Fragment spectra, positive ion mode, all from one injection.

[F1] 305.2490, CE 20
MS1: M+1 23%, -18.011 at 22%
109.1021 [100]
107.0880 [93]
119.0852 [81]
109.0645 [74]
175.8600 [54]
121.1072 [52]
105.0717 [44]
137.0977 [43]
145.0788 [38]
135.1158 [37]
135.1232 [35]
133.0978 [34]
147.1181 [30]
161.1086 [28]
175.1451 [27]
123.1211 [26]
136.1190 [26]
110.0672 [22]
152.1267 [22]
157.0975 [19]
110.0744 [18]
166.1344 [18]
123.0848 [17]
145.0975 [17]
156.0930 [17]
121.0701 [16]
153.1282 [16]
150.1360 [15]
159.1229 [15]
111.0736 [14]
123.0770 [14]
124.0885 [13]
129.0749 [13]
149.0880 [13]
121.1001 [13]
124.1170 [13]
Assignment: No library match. No formula scored well. Small ions: 153.1282 C10H17O+, 119.0852 C9H11+, 109.1021 C8H13+. Elutes at 1.2 min.

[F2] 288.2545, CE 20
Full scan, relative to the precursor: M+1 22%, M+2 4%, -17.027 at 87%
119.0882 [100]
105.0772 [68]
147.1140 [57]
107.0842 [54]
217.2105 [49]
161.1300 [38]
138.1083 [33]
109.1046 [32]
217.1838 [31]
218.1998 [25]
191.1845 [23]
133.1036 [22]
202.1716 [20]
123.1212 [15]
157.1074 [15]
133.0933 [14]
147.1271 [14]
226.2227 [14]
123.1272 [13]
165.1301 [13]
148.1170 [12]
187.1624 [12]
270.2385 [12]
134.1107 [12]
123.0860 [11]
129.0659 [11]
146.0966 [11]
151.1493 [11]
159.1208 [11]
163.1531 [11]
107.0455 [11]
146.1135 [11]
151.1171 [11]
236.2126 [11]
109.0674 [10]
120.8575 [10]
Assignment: Ion formula probably C16H34NO3+. This spectrum alone may not be enough to confirm it. Some main peaks are unassigned, so the spectrum may be mixed. Elutes at 1.2 min.

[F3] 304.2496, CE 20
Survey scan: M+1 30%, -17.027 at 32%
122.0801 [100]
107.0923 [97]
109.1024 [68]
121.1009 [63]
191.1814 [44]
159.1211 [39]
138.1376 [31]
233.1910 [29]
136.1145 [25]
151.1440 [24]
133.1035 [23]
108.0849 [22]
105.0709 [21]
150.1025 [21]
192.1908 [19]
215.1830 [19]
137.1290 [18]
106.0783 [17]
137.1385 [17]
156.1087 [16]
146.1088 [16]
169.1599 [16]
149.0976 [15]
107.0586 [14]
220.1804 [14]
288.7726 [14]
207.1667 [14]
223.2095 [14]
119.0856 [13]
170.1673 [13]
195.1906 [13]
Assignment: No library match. No formula scored well. Elutes at 0.9 min.

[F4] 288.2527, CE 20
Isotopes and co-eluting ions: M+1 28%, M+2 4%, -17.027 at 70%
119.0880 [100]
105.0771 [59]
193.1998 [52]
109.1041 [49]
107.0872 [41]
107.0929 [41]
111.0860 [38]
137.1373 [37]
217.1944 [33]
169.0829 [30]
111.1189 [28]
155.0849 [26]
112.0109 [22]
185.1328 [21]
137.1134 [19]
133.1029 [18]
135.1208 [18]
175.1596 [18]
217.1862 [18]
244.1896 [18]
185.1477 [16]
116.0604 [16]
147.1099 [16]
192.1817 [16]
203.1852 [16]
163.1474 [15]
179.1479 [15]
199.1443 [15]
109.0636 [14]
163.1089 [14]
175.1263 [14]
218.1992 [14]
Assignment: Fragments: 244.1896 C13H26NO3+, 217.1944 C16H25+. Ion formula probably C16H34NO3+. Some main peaks are unassigned, so the spectrum may be mixed. Elutes at 1.2 min.

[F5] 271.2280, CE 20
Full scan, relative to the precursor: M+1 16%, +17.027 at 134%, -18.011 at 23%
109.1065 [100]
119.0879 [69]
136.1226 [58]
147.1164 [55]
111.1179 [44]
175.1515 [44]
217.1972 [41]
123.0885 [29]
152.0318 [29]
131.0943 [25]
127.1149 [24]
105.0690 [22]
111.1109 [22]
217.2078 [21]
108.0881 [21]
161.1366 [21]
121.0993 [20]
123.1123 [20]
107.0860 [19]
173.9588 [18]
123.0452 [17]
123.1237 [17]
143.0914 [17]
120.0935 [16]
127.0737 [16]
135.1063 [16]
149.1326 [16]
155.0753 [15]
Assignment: Ion formula probably C16H31O3+. This spectrum alone may not be enough to confirm it. Some main peaks are unassigned, so the spectrum may be mixed. Elutes at 1.2 min.

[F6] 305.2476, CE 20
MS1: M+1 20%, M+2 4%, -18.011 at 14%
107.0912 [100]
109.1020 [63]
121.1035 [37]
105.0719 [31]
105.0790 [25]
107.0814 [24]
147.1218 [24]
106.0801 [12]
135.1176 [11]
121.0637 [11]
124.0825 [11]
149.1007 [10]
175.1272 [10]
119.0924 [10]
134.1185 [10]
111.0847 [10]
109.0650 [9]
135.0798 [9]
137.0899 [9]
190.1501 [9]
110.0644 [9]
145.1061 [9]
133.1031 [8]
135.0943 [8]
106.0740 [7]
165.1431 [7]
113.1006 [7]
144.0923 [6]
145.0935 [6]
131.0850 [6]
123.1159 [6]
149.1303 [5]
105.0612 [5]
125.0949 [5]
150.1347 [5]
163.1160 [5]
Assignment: Ion formula probably C20H33O2+. This scan alone may not settle the call. Some main peaks are unassigned, so the spectrum may be mixed. Elutes at 1.2 min.

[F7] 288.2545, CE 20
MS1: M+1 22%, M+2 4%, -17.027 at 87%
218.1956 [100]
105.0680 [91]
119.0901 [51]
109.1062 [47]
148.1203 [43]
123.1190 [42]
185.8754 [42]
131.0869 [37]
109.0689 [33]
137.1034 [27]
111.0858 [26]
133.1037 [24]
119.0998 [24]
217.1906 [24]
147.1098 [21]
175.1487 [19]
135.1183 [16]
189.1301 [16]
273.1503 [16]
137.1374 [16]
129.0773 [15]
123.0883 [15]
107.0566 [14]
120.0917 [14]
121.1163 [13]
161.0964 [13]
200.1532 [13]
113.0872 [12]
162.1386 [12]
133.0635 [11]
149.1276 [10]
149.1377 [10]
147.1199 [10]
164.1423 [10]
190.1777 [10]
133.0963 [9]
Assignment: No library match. No formula scored well. Elutes at 1.2 min.

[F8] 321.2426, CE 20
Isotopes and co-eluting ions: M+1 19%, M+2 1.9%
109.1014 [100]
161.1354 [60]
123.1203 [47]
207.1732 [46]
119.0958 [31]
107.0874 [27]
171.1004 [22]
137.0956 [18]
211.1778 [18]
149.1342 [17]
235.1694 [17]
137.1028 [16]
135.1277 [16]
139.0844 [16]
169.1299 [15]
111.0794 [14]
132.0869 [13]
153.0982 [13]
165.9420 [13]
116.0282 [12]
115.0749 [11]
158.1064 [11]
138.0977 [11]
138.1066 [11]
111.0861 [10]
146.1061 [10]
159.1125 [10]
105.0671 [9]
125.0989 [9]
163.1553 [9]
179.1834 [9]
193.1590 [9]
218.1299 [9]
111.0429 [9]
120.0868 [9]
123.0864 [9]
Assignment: Fragment formulas: 207.1732 C14H23O+, 109.1014 C8H13+. Ion formula probably C20H33O3+. Some main peaks are unassigned, so the spectrum may be mixed. Elutes at 0.9 min.

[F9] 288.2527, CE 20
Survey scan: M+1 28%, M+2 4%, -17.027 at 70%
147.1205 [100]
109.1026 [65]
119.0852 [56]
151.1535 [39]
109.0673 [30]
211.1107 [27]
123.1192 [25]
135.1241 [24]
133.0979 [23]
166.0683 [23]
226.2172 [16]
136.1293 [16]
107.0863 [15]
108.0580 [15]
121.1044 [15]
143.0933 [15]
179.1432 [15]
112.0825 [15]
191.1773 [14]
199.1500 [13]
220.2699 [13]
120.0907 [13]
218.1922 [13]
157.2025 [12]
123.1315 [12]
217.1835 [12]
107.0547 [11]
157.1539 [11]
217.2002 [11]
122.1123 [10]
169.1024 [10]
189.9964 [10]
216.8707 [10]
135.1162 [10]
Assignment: Fragment formulas: 226.2172 C14H28NO+, 119.0852 C9H11+. Ion formula probably C16H34NO3+. Some main peaks are unassigned, so the spectrum may be mixed. Elutes at 1.2 min.

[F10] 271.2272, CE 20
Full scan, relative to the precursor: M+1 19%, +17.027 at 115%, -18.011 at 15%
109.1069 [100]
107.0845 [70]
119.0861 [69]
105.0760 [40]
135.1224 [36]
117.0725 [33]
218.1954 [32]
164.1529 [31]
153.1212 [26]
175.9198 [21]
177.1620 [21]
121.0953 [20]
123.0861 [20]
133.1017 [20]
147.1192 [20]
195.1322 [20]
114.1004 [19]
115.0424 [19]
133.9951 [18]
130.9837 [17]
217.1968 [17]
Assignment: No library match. No formula scored well. Mass differences fit 3 H2O to 217.1968. Elutes at 1.2 min.

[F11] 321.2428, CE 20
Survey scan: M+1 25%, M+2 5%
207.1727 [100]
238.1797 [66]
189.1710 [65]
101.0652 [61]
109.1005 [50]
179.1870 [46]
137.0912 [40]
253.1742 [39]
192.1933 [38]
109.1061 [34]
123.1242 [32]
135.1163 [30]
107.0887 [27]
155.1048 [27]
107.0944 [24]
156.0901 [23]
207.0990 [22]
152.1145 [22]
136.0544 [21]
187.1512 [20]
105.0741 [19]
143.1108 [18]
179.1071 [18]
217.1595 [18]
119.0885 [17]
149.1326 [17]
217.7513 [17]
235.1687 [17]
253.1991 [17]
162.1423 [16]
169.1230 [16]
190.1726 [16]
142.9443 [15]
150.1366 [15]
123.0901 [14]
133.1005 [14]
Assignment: Ion formula C20H33O3+; adduct and structure open. This scan alone may not settle the call. Some main peaks are unassigned, so the spectrum may be mixed. Elutes at 0.9 min.

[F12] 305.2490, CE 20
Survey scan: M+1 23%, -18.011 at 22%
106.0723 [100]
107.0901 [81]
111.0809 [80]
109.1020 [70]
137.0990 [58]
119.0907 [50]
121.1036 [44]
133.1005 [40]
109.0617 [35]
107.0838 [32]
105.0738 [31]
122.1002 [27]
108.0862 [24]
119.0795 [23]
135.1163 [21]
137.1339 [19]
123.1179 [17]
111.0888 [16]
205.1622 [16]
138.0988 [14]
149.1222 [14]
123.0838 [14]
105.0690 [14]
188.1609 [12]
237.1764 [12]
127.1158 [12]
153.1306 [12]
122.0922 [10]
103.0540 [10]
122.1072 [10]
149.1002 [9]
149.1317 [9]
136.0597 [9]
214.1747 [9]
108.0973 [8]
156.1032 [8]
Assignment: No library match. No formula scored well. Small ions: 123.1179 C9H15+, 111.0809 C7H11O+, 109.1020 C8H13+, 103.0540 C8H7+. Elutes at 1.2 min.

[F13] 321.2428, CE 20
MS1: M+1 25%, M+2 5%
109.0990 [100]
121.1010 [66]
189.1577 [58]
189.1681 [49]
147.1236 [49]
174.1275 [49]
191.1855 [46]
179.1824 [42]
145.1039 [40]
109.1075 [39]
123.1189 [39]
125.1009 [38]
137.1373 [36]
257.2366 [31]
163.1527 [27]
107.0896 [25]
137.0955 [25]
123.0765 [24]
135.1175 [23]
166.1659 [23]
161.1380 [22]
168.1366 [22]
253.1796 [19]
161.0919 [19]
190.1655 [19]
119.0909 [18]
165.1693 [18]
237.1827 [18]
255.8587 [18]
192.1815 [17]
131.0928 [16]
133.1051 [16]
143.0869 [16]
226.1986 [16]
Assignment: Ion formula C20H33O3+; adduct and structure open. This scan alone may not settle the call. Some main peaks are unassigned, so the spectrum may be mixed. Elutes at 0.9 min.

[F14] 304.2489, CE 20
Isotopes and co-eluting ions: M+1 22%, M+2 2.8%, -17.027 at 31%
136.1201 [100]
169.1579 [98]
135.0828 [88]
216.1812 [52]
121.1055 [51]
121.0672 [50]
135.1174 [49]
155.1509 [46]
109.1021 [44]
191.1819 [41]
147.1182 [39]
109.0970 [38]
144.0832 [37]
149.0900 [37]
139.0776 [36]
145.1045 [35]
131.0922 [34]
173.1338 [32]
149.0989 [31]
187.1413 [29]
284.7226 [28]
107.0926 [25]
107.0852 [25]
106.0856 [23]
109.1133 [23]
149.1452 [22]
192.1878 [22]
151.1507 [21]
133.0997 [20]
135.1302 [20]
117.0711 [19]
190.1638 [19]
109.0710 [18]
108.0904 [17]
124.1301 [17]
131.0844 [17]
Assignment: Ion formula probably C16H34NO4+. Another ion of the same compound would help confirm this. Some main peaks are unassigned, so the spectrum may be mixed. Elutes at 0.9 min.

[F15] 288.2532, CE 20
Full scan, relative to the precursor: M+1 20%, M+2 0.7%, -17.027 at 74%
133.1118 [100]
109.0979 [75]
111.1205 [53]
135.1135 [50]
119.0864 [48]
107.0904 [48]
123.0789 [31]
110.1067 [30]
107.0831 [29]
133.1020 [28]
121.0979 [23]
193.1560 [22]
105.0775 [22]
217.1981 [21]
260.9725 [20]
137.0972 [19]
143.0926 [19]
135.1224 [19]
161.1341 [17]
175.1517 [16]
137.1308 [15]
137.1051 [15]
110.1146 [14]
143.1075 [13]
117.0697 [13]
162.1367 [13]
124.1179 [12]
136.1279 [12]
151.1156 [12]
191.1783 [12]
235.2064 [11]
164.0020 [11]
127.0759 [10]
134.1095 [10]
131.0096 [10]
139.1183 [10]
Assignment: Ion formula probably C16H34NO3+. This spectrum alone may not be enough to confirm it. Some main peaks are unassigned, so the spectrum may be mixed. Elutes at 1.2 min.

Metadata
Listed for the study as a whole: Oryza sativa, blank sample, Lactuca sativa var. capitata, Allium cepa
Mass spectrometer: Waters Xevo G2 Q-Tof
Sample: organism: Persea americana; tissue: pericarp
Data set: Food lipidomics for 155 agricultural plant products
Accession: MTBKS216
